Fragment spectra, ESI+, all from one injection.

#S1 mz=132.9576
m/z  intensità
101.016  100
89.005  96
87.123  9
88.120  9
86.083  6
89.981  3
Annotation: Likely inorganic or metal-containing ion. A better scan would help confirm this. tR 13.9 min.

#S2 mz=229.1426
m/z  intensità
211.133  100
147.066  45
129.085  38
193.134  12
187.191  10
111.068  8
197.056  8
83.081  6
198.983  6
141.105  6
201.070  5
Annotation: Tentative composition C12H21O4+. A better scan would help confirm this. tR 13.9 min.
Peak formulas, by exact mass: 147.066 C6H11O4+ loss of C6H10; 211.133 C12H19O3+ loss of H2O

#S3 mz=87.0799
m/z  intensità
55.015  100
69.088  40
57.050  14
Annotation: Tentative composition C5H11O+. A better scan would help confirm this. Much of the strong signal is not assigned to this ion. tR 13.9 min.

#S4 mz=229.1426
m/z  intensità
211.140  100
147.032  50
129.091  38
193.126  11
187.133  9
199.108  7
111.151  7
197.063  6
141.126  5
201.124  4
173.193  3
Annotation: Tentative composition C12H21O4+. A better scan would help confirm this. Much of the strong signal is not assigned to this ion. tR 13.9 min.

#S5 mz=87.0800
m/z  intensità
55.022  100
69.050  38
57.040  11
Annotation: Tentative composition C5H11O+. A better scan would help confirm this. Much of the strong signal is not assigned to this ion. tR 13.9 min.

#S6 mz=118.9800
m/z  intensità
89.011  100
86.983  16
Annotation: Likely inorganic or metal-containing ion. A better scan would help confirm this. tR 13.9 min.

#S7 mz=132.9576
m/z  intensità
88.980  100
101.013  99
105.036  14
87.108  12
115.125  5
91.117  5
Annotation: Likely inorganic or metal-containing ion. A better scan would help confirm this. tR 13.9 min.

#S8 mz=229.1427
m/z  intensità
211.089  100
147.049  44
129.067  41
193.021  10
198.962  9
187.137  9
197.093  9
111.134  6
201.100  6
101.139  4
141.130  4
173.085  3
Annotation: Tentative composition C12H21O4+. A better scan would help confirm this. Much of the strong signal is not assigned to this ion. tR 14.0 min.

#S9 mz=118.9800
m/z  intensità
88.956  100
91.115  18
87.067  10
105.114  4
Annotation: Likely inorganic or metal-containing ion. A better scan would help confirm this. tR 14.0 min.

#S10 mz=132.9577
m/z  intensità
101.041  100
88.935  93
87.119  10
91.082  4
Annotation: Likely inorganic or metal-containing ion. A better scan would help confirm this. tR 14.0 min.

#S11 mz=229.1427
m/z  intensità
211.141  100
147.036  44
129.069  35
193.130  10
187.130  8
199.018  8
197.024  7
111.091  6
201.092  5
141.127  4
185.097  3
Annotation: Tentative composition C12H21O4+. A better scan would help confirm this. Much of the strong signal is not assigned to this ion. tR 14.0 min.

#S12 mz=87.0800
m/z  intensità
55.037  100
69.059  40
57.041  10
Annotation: Tentative composition C5H11O+. Much of the strong signal is not assigned to this ion. tR 14.0 min.

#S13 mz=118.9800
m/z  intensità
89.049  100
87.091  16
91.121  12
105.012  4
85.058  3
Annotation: Likely inorganic or metal-containing ion. A better scan would help confirm this. tR 14.0 min.

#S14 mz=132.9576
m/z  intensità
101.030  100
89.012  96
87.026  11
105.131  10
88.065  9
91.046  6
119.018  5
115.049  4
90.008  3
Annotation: Likely inorganic or metal-containing ion. A better scan would help confirm this. tR 14.0 min.

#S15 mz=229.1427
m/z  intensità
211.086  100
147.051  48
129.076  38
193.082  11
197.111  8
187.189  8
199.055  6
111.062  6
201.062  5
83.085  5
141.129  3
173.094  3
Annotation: Tentative composition C12H21O4+. A better scan would help confirm this. Much of the strong signal is not assigned to this ion. tR 14.0 min.

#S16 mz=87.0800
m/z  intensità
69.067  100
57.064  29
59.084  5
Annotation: Tentative composition C5H11O+. tR 14.0 min.

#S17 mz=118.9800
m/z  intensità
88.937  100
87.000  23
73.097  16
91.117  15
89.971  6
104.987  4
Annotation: Likely inorganic or metal-containing ion. A better scan would help confirm this. tR 14.0 min.

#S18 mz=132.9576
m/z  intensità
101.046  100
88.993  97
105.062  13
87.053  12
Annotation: Likely inorganic or metal-containing ion. A better scan would help confirm this. tR 14.0 min.

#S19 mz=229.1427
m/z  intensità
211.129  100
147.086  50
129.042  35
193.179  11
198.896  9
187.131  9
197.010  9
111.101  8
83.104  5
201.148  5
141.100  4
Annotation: Tentative composition C12H21O4+. A better scan would help confirm this. tR 14.0 min.

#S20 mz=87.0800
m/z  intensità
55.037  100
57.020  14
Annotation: Tentative composition C5H11O+. Much of the strong signal is not assigned to this ion. tR 14.0 min.

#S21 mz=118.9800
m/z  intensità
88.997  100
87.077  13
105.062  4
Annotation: Likely inorganic or metal-containing ion. A better scan would help confirm this. tR 14.0 min.

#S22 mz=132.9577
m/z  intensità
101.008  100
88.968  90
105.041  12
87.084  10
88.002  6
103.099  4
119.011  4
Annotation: Likely inorganic or metal-containing ion. A better scan would help confirm this. tR 14.0 min.

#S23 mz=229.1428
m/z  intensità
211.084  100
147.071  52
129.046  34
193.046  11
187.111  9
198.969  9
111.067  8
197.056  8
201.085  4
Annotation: Tentative composition C12H21O4+. A better scan would help confirm this. Much of the strong signal is not assigned to this ion. tR 14.0 min.

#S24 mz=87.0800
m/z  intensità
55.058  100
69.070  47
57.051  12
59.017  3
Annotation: Ion formula C5H11O+; adduct and structure open. A better scan would help confirm this. Much of the strong signal is not assigned to this ion. tR 14.0 min.

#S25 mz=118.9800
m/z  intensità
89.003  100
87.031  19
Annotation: Likely inorganic or metal-containing ion. A better scan would help confirm this. tR 14.0 min.

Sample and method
Acquired on: LTQ Orbitrap Velos (Thermo Scientific)
Study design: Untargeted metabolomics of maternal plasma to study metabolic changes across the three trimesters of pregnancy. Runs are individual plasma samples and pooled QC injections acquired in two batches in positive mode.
Run type: pooled QC
Dataset: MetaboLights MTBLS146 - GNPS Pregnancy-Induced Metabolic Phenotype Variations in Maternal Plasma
